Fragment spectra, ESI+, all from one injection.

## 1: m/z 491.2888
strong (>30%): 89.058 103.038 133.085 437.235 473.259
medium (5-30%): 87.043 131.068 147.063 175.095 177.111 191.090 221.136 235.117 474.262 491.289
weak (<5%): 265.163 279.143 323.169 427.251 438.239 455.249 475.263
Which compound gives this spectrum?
Ion formula probably C28H44O5P+. This spectrum alone may not be enough to confirm it. Retention time: 2.7 min.

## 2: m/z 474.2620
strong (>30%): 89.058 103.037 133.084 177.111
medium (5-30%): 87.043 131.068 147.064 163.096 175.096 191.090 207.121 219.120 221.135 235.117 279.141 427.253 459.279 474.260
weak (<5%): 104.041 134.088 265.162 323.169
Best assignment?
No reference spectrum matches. Tentative formulas, best first: C23H41NO7P+ (score 0.11, explains 91%); C22H40N3O6S+ (score 0.10, explains 91%). By mass alone: 103.037 C4H7O3+, 89.058 C4H9O2+, 87.043 C4H7O2+. Often a marker: 89.058 (polyethylene glycol unit); isomers are possible. Retention time: 2.8 min.

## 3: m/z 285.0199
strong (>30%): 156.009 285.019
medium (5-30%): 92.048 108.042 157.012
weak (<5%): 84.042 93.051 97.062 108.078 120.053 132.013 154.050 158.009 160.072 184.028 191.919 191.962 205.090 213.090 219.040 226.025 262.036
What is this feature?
[M+H]+ of C10H9ClN4O2S, probably Sulfachloropyridazine, Nc1ccc(S(=O)(=O)Nc2ccc(Cl)nn2)cc1. Likely class: Benzene and substituted derivatives. Retention time: 2.8 min.
Fragment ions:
  92.048 C6H6N+ from *c1ccc(N)cc1
  108.042 C4H4N4+•
  156.009 C6H6NO2S+ from *S(=O)(=O)c1ccc(N)cc1
  285.019 precursor
Possible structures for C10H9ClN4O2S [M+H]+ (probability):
  Sulfachloropyridazine, Nc1ccc(S(=O)(=O)Nc2ccc(Cl)nn2)cc1 0.88
  Sulfaclozine, Nc1ccc(S(=O)(=O)Nc2cncc(Cl)n2)cc1 0.04
  not listed 0.08

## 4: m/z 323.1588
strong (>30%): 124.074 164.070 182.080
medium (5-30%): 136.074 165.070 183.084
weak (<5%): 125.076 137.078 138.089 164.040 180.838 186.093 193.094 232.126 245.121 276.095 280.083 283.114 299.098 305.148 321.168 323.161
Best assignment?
Ion formula probably C16H23N2O5+. Retention time: 2.8 min.
Fragment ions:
  124.074 C7H10NO+ (loss of C9H13NO4)
  136.074 C8H10NO+ (loss of C8H13NO4)
  164.070 C9H10NO2+ (loss of C7H13NO3)
  182.080 C9H12NO3+ (loss of C7H11NO2)

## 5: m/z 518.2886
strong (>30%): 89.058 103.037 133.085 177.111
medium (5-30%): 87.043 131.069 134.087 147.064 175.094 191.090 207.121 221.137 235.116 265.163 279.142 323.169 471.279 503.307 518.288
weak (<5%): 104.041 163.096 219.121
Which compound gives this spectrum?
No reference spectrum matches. Formula: undetermined. By mass alone: 103.037 C4H7O3+, 89.058 C4H9O2+, 87.043 C4H7O2+. Often a marker: 89.058 (polyethylene glycol unit); isomers are possible. Retention time: 2.8 min.

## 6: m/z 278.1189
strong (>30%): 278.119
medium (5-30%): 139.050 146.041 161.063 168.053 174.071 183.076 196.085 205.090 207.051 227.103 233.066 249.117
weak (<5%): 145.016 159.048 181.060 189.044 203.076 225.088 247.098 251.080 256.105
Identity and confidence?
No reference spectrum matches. Formula: undetermined. Retention time: 2.8 min.

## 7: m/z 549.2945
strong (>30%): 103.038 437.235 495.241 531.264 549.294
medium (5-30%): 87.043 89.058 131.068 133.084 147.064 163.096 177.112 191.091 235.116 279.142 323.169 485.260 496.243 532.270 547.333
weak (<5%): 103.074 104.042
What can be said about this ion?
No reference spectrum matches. Formula: undetermined. By mass alone: 103.038 C4H7O3+, 89.058 C4H9O2+, 87.043 C4H7O2+. Often a marker: 89.058 (polyethylene glycol unit); isomers are possible. Retention time: 2.9 min.

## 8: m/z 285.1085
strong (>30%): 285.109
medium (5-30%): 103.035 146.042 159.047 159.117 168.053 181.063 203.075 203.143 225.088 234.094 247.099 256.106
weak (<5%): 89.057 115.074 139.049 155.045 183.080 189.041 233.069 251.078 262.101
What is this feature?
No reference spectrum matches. Formula: undetermined. Losses from the precursor: C6H10O4 to 139.049. By mass alone: 139.049 C6H7N2O2+. Retention time: 2.9 min.

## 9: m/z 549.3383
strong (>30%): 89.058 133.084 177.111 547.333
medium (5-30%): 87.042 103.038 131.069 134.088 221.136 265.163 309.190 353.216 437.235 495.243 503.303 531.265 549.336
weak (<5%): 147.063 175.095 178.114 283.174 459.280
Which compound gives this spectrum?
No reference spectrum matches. Formula: undetermined. By mass alone: 103.038 C4H7O3+, 89.058 C4H9O2+. Often a marker: 89.058 (polyethylene glycol unit); isomers are possible. Retention time: 2.9 min.

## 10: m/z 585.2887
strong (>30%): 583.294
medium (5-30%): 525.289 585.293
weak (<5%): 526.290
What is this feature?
Ion formula probably C24H50KO13+. A better scan would help confirm this. Much of the strong signal is not assigned to this ion. Retention time: 2.9 min.

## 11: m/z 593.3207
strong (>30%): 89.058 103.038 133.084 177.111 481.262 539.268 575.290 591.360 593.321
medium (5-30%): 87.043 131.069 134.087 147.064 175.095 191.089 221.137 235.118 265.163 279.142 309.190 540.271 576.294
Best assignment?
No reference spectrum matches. Formula: undetermined. By mass alone: 103.038 C4H7O3+, 89.058 C4H9O2+, 87.043 C4H7O2+. Often a marker: 89.058 (polyethylene glycol unit); isomers are possible. Retention time: 3.0 min.

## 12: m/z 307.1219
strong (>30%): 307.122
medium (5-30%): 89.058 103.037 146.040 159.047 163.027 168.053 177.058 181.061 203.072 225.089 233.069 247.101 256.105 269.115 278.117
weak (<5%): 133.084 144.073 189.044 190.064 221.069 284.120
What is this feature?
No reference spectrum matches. Formula: undetermined. By mass alone: 103.037 C4H7O3+, 89.058 C4H9O2+. Often a marker: 89.058 (polyethylene glycol unit); isomers are possible. Retention time: 3.0 min.

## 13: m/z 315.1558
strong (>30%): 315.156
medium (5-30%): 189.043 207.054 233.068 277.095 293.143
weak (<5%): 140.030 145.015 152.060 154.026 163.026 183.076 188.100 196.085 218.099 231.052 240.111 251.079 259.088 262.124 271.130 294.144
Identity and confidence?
Ion formula probably C19H23O4+. A better scan would help confirm this. Retention time: 3.0 min.

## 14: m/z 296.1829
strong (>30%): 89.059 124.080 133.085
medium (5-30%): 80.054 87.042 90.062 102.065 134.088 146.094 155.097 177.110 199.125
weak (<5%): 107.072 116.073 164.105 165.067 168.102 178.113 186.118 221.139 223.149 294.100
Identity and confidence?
Ion formula probably C16H26NO4+. A better scan would help confirm this. Retention time: 3.0 min.
Fragment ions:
  164.105 C10H14NO+ (loss of C6H12O3)

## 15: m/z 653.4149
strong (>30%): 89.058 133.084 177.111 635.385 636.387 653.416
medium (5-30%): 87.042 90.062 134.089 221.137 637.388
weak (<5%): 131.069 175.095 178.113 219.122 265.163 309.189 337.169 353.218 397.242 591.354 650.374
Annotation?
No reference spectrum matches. Formula: undetermined. By mass alone: 89.058 C4H9O2+, 87.042 C4H7O2+. Often a marker: 89.058 (polyethylene glycol unit); isomers are possible. Retention time: 3.1 min.

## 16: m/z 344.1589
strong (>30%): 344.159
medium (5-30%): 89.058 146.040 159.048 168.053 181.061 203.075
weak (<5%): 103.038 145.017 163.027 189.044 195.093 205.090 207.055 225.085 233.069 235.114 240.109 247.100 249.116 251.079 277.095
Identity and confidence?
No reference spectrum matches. Formula: undetermined. By mass alone: 103.038 C4H7O3+, 89.058 C4H9O2+. Often a marker: 89.058 (polyethylene glycol unit); isomers are possible. Retention time: 3.1 min.

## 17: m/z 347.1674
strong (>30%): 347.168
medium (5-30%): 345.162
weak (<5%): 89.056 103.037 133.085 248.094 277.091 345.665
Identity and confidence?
Ion formula probably C16H27O8+. A better scan would help confirm this. Retention time: 3.1 min.

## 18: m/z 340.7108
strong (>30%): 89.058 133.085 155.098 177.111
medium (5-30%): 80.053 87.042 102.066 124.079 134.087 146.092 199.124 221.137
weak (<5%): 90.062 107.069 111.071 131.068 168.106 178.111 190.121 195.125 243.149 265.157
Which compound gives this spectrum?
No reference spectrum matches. Formula: undetermined. By mass alone: 133.085 C6H13O3+, 89.058 C4H9O2+. Often a marker: 133.085 (polyethylene glycol unit), 89.058 (polyethylene glycol unit); isomers are possible. Retention time: 3.1 min.

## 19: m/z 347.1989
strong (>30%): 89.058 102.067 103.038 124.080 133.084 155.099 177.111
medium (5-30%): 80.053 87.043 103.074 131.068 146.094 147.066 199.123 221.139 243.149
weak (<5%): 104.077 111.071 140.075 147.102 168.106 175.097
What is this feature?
Reads as magnesium adduct ion (MgC18H31N2OS+). Retention time: 3.1 min.

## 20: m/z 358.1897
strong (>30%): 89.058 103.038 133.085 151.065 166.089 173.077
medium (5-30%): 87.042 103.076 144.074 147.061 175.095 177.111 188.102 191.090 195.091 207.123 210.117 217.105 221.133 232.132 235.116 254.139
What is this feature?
Reads as magnesium adduct ion (MgC10H30N4O8+). Retention time: 3.2 min.

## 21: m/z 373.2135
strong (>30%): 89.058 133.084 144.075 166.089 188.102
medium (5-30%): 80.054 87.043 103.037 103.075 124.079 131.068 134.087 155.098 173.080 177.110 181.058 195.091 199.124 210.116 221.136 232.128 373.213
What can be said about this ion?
Reads as magnesium adduct ion (MgC11H33N4O8+). Retention time: 3.2 min.

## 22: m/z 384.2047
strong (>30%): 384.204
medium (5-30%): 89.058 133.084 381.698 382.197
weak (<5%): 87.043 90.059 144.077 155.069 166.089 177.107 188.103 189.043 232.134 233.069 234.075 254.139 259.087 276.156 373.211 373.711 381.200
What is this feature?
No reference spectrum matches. Formula: undetermined. By mass alone: 89.058 C4H9O2+, 87.043 C4H7O2+. Often a marker: 89.058 (polyethylene glycol unit); isomers are possible. Retention time: 3.2 min.

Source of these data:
Sample origin: Homo sapiens
Instrument: maXis
Study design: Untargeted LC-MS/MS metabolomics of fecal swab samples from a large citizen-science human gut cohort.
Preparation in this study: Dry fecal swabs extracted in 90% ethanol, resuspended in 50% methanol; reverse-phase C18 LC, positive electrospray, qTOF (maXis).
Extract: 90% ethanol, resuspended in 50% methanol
Clinical group: unhealthy (not otherwise specified)
Material: feces
Dataset: AmericanGut3K dataset
Tags: Fecal
